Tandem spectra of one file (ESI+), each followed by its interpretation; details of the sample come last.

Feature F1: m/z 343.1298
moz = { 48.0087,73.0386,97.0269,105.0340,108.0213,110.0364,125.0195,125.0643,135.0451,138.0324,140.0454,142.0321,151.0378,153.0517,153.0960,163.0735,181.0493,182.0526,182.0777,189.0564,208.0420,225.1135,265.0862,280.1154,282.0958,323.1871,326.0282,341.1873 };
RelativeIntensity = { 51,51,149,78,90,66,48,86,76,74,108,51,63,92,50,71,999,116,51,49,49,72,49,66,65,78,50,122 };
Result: Best ion formula, uncertain: C18H19N2O5+. Observed at 192 s.
Peak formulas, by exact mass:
265.0862: C17H13O3+ loss of CH6N2O2
181.0493: C9H9O4+ loss of C9H10N2O
105.0340: C7H5O+

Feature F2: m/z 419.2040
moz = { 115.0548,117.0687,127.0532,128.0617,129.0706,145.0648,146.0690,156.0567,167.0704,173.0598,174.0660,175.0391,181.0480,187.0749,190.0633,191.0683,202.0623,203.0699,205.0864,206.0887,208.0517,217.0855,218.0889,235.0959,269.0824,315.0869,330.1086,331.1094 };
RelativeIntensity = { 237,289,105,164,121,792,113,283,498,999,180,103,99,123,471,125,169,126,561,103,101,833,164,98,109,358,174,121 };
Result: Probably not a sample metabolite as such: calcium adduct ion, CaC17H35N2O7+. Observed at 201 s.

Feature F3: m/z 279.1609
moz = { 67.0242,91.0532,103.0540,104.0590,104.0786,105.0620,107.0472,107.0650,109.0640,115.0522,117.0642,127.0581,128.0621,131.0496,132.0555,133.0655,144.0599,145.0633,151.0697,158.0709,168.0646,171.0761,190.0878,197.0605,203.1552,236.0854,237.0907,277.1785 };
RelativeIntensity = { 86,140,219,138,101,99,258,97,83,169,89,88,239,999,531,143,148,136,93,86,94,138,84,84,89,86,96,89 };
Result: Best ion formula, uncertain: C16H23O4+. Observed at 281 s.

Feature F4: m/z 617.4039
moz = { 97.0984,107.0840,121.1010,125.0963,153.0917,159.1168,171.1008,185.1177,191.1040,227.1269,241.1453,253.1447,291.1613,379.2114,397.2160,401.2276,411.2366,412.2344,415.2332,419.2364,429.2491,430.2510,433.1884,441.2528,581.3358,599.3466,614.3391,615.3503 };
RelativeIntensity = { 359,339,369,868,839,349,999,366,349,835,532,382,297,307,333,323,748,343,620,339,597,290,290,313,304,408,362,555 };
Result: Best ion formula, uncertain: C36H57O8+. Observed at 316 s.

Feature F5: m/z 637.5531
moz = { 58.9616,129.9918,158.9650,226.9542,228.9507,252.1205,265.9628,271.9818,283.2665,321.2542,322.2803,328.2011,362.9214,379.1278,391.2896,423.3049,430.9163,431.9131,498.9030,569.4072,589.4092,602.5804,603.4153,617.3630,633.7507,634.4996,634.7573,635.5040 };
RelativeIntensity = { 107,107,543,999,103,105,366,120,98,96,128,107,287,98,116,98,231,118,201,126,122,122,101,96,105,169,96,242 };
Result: Likely inorganic or metal-containing ion. Observed at 557 s.

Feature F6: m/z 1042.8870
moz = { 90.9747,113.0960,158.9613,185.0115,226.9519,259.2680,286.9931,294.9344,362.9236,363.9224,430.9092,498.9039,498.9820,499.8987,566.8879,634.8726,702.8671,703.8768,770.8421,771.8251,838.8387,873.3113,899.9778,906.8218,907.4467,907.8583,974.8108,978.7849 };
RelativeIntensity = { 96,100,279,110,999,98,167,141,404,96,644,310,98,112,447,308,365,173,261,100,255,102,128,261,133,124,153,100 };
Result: Probably not a sample metabolite as such: salt cluster ion, C18H32O28P2Na9K2+. Observed at 576 s.

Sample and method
Source given for the study: LapTop
MS platform: maXis
Study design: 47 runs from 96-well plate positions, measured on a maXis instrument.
Title: LapTop v2
